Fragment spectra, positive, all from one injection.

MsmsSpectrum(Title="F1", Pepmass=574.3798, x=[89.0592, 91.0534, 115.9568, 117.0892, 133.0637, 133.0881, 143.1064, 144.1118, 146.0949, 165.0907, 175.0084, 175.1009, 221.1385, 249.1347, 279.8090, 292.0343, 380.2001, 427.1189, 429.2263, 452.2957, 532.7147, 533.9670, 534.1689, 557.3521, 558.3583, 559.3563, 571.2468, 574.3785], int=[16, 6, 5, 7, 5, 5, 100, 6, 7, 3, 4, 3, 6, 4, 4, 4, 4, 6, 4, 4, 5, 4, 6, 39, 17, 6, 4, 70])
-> Tentatively CCCCCC(=O)OCCOCCOCCOCCOCCOCCOCCOCCOCCOCCO (C26H52O12, [M+NH4]+). Class: Fatty Acyls. It comes off at 4.3 min.
Annotated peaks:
574.3785 C26H56NO12+ (precursor)
557.3521 C26H53O12+ (NH3 lost)
221.1385 C10H21O5+
143.1064 C8H15O2+
133.0637 C9H9O+
91.0534 C7H7+
89.0592 C4H9O2+
Ranked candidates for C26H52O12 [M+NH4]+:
65% CCCCCC(=O)OCCOCCOCCOCCOCCOCCOCCOCCOCCOCCO
4% CCC(C)(C)C(=O)OCCOCCOCCOCCOCCOCCOCCOCCOCCOCCO
31% not listed

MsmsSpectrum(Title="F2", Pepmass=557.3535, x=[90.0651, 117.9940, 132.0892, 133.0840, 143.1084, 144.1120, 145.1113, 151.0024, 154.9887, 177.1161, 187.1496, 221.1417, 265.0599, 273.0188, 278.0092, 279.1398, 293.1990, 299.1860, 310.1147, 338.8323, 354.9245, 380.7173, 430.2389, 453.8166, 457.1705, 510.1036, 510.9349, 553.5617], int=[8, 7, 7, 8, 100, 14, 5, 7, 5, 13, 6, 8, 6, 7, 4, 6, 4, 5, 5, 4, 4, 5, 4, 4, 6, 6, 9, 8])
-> Best ion formula, uncertain: C26H53O12+. Much of the strong signal is not assigned to this ion. It comes off at 4.3 min.

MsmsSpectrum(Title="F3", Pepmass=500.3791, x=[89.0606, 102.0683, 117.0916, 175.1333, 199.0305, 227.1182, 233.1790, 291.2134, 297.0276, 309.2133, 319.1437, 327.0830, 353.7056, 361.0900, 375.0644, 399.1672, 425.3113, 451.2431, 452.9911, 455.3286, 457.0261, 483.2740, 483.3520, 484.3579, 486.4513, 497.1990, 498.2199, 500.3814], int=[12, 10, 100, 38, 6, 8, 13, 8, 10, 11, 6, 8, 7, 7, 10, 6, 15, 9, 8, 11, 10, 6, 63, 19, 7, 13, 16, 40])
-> Tentatively PPG (8), CC(O)COC(C)COC(C)COC(C)COC(C)COC(C)COC(C)COC(C)CO (C24H50O9, [M+NH4]+). Class: Organooxygen compounds. It comes off at 4.4 min.
Annotated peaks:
500.3814 C24H54NO9+ (precursor)
483.3520 C24H51O9+ (NH3 lost)
425.3113 C21H45O8+ (C3H9NO lost)
175.1333 C9H19O3+
117.0916 C6H13O2+
Ranked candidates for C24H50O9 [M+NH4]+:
60% PPG (8), CC(O)COC(C)COC(C)COC(C)COC(C)COC(C)COC(C)COC(C)CO
40% not listed

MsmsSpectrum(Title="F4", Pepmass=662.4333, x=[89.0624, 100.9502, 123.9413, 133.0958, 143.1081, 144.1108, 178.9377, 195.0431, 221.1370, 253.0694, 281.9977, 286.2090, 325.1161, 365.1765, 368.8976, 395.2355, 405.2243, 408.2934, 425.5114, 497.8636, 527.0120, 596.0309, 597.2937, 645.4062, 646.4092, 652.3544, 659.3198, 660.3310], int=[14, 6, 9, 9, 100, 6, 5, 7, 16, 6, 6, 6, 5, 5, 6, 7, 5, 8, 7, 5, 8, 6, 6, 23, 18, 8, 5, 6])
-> Composition C30H64NO14+; not identified further. This scan alone may not settle the call. It comes off at 4.4 min.

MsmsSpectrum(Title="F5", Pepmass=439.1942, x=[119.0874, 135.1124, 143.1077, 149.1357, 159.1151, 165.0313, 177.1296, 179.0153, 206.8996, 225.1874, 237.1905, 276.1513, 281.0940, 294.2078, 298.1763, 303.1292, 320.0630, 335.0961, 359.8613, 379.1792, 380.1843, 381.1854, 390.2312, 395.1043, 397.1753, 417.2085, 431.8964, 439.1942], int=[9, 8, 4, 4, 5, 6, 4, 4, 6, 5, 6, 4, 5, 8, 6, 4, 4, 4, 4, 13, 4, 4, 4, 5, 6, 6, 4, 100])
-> Best ion formula, uncertain: C20H32NaO9+. This scan alone may not settle the call. It comes off at 4.6 min.

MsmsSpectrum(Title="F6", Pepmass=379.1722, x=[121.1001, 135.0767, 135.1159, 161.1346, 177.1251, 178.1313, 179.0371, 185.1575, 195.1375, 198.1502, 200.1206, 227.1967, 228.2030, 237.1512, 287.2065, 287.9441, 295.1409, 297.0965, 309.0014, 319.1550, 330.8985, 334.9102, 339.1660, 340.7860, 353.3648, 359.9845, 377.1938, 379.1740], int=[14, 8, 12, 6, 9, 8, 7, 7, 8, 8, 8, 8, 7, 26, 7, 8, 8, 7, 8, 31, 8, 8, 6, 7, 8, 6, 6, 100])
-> Composition C18H28NaO7+; not identified further. This scan alone may not settle the call. It comes off at 4.6 min.

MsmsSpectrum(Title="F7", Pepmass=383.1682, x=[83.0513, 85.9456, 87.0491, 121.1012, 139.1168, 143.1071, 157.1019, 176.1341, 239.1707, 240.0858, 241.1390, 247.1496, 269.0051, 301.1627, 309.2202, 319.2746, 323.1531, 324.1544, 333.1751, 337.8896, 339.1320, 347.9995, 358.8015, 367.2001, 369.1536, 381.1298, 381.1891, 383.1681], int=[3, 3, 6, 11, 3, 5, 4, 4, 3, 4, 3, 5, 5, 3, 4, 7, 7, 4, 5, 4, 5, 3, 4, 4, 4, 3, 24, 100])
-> Best ion formula, uncertain: C17H28NaO8+. This scan alone may not settle the call. It comes off at 4.6 min.

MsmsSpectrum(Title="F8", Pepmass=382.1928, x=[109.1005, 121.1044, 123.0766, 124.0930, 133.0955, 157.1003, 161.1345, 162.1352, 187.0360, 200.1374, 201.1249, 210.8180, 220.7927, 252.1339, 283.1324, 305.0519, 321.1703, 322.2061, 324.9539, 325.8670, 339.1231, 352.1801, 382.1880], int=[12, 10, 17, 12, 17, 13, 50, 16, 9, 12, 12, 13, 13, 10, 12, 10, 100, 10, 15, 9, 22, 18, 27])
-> Best ion formula, uncertain: C22H25FN3O2+. This scan alone may not settle the call. It comes off at 4.7 min.

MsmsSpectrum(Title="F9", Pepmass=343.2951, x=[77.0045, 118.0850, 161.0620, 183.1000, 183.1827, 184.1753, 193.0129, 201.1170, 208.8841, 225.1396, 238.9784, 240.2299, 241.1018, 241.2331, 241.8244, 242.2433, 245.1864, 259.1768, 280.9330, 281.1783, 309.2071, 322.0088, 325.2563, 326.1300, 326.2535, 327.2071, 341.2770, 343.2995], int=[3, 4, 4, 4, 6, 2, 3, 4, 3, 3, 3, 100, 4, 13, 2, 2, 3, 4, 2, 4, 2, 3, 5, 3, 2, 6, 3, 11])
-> Composition C19H39N2O3+; not identified further. This scan alone may not settle the call. It comes off at 4.7 min.

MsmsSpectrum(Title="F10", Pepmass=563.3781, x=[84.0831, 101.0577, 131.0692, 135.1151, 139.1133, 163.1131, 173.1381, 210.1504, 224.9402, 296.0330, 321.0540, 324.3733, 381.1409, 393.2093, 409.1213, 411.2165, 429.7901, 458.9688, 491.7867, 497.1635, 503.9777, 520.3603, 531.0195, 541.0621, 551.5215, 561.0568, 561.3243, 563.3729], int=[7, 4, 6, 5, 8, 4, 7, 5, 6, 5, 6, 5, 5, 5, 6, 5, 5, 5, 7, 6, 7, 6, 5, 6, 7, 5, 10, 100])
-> Best ion formula, uncertain: C27H56NaO10+. This ion alone may not settle the call. It comes off at 4.7 min.

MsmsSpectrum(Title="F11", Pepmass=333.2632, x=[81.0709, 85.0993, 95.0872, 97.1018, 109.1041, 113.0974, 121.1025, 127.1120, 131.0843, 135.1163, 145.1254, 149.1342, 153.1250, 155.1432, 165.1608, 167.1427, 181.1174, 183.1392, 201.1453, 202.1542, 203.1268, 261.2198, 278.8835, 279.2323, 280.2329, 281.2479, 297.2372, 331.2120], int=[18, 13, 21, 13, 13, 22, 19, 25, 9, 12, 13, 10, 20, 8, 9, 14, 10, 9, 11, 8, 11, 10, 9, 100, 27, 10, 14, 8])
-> Best ion formula, uncertain: C18H37O5+. This scan alone may not settle the call. It comes off at 4.8 min.

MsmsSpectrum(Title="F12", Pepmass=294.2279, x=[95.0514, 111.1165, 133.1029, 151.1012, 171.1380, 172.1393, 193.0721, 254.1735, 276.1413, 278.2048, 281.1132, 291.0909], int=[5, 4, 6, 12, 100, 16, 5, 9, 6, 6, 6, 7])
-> Best ion formula, uncertain: C14H32NO5+. This ion alone may not settle the call. Much of the strong signal is not assigned to this ion. It comes off at 4.8 min.

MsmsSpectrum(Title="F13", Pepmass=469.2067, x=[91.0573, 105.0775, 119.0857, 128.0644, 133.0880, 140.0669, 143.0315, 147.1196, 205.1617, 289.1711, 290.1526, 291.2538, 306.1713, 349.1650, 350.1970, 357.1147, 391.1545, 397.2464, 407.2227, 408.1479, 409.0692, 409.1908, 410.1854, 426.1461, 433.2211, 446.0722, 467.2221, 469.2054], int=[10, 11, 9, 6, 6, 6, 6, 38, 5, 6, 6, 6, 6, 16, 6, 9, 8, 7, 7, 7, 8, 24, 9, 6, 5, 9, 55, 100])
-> Best ion formula, uncertain: C21H34NaO10+. This scan alone may not settle the call. Much of the strong signal is not assigned to this ion. It comes off at 4.9 min.

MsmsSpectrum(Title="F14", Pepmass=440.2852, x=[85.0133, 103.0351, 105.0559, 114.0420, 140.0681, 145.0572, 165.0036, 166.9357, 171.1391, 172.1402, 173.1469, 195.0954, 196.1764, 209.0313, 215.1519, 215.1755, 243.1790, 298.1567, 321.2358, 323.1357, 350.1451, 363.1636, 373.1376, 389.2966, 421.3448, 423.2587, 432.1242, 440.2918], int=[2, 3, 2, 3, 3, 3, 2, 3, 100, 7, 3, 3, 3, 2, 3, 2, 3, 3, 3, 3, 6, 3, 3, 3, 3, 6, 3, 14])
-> Best ion formula, uncertain: C20H42NO9+. This scan alone may not settle the call. It comes off at 5.0 min.

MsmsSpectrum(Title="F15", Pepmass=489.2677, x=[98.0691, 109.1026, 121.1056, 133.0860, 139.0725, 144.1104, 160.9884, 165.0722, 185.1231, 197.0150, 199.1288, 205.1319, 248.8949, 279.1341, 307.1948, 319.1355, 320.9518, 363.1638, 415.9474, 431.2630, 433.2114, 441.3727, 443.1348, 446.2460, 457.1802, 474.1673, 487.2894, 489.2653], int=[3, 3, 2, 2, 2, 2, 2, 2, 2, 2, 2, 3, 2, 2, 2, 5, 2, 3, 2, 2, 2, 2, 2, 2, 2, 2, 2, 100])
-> Best ion formula, uncertain: C22H42NaO10+. This scan alone may not settle the call. It comes off at 5.0 min.

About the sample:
Organism or sample type: Homo sapiens
Mass spectrometer: maXis
Preparation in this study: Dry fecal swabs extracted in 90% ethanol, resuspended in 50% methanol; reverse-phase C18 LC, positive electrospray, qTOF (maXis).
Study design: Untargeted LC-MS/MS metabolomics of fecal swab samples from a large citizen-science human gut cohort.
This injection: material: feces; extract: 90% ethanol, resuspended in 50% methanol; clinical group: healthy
Data set: AmericanGut3K dataset
Accession: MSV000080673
